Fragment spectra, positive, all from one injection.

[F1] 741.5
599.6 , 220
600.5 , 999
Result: Ion formula probably C41H75NO8P+. What was isolated is the M+1 isotope of that ion. It comes off at 2927 s. Energy setting: 35.

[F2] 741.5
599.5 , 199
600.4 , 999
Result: Ion formula probably C41H75NO8P+. What was isolated is the M+1 isotope of that ion. It comes off at 2933 s. Energy setting: 35.

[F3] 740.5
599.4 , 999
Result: Ion formula probably C39H76NNaO8P+. This ion alone may not settle the call. It comes off at 2827 s. Energy setting: 35.

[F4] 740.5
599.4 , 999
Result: Ion formula probably C41H75NO8P+. This scan alone may not settle the call. It comes off at 2933 s. Energy setting: 35.

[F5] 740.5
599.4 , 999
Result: Ion formula probably C41H75NO8P+. This scan alone may not settle the call. It comes off at 2934 s. Energy setting: 35.

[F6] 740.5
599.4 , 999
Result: Ion formula probably C39H76NNaO8P+. This ion alone may not settle the call. It comes off at 2822 s. Energy setting: 35.

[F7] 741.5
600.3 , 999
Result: Ion formula probably C41H75NO8P+. What was isolated is the M+1 isotope of that ion. It comes off at 2922 s. Energy setting: 35.

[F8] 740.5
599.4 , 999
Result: Ion formula probably C39H76NNaO8P+. This ion alone may not settle the call. It comes off at 2833 s. Energy setting: 35.

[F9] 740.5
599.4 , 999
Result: Ion formula probably C41H75NO8P+. This scan alone may not settle the call. It comes off at 2926 s. Energy setting: 35.

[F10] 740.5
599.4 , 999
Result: Ion formula probably C41H75NO8P+. This scan alone may not settle the call. It comes off at 2924 s. Energy setting: 35.

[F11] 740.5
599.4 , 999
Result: Ion formula probably C39H76NNaO8P+. This ion alone may not settle the call. It comes off at 2821 s. Energy setting: 35.

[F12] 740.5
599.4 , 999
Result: Ion formula probably C41H75NO8P+. This scan alone may not settle the call. It comes off at 2940 s. Energy setting: 35.

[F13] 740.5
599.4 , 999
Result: Ion formula probably C41H75NO8P+. This scan alone may not settle the call. It comes off at 2923 s. Energy setting: 35.

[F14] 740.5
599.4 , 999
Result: Ion formula probably C41H75NO8P+. This scan alone may not settle the call. It comes off at 2919 s. Energy setting: 35.

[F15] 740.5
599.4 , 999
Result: Ion formula probably C39H76NNaO8P+. This ion alone may not settle the call. It comes off at 2832 s. Energy setting: 35.

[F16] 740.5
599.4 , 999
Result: Ion formula probably C41H75NO8P+. This scan alone may not settle the call. It comes off at 2943 s. Energy setting: 35.

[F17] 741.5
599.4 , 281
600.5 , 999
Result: Ion formula probably C41H75NO8P+. What was isolated is the M+1 isotope of that ion. It comes off at 2920 s. Energy setting: 35.

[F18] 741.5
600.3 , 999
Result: Ion formula probably C41H75NO8P+. What was isolated is the M+1 isotope of that ion. It comes off at 2935 s. Energy setting: 35.

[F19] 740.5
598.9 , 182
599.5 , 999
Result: Ion formula probably C41H75NO8P+. This scan alone may not settle the call. It comes off at 2936 s. Energy setting: 35.

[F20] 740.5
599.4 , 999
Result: Ion formula probably C41H75NO8P+. This scan alone may not settle the call. It comes off at 2942 s. Energy setting: 35.

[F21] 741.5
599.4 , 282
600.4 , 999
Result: Ion formula probably C41H75NO8P+. What was isolated is the M+1 isotope of that ion. It comes off at 2925 s. Energy setting: 35.

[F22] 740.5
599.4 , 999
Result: Ion formula probably C41H75NO8P+. This scan alone may not settle the call. It comes off at 2945 s. Energy setting: 35.

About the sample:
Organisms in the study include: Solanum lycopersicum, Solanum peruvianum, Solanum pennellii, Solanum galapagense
Acquired on: LTQ-FT (Thermo Fisher Scientific)
Run details: tissue: fruit; organism: Solanum peruvianum; cultivar: LA3858
Study: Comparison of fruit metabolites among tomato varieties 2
